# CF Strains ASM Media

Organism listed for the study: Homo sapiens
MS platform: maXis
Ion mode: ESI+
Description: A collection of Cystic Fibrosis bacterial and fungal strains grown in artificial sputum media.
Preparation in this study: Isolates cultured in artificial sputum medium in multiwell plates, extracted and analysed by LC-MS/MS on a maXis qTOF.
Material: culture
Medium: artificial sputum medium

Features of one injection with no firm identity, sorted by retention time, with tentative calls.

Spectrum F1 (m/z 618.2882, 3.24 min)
86.0995 (249), 113.1071 (238, C6H13N2+), 129.0639 (203), 132.0800 (340, C9H10N+), 133.0618 (335, C4H9N2O3+), 141.1023 (618, C7H13N2O+), 159.0955 (324), 186.0877 (192, C7H12N3O3+), 187.0858 (201, C11H11N2O+), 216.0990 (212), 227.0684 (220, C10H7N6O+), 227.1532 (240, C15H19N2+), 244.0958 (657), 272.1758 (754, C16H22N3O+), 284.0941 (262), 300.1699 (999, C17H22N3O2+), 301.1690 (212, C21H21N2+), 302.1063 (421), 319.1237 (589), 423.1801 (170), 458.1584 (289), 471.1521 (236, C22H23N4O8+), 477.9839 (309), 488.1755 (232, C22H26N5O8+), 540.0054 (490), 554.8312 (174), 558.0153 (243), 618.2964 (170)
Annotation: Ion formula probably C28H40N7O9+.
Structure candidates for C28H39N7O9 [M+H]+, most likely first: CC(C)C(NC(=O)C(CCC(=O)O)NC(=O)C(N)CCC(N)=O)C(=O)NC(Cc1c[nH]c2ccccc12)C(=O)NCC(=O)O: 15% | none of these: 85%

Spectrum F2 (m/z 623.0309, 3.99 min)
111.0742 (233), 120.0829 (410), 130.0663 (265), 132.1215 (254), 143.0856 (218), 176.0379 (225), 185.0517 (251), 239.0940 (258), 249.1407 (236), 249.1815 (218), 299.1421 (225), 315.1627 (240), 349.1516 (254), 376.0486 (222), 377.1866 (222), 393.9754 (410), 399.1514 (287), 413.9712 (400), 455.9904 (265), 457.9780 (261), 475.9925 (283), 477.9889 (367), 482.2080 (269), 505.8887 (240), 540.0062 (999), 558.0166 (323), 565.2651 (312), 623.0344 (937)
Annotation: By mass alone: 143.0856 C11H11+, 130.0663 C9H8N+. Formula: undetermined. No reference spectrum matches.

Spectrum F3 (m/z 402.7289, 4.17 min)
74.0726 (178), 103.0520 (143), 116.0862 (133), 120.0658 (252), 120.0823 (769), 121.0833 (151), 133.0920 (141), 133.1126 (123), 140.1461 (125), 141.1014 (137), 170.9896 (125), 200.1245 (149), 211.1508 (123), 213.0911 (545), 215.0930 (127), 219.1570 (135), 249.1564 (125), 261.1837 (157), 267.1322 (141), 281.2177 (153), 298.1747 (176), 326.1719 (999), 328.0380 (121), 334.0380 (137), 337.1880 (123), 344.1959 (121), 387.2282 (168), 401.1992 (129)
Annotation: By mass alone: 120.0658 C4H10NO3+, 74.0726 C2H8N3+. Formula: undetermined. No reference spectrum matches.
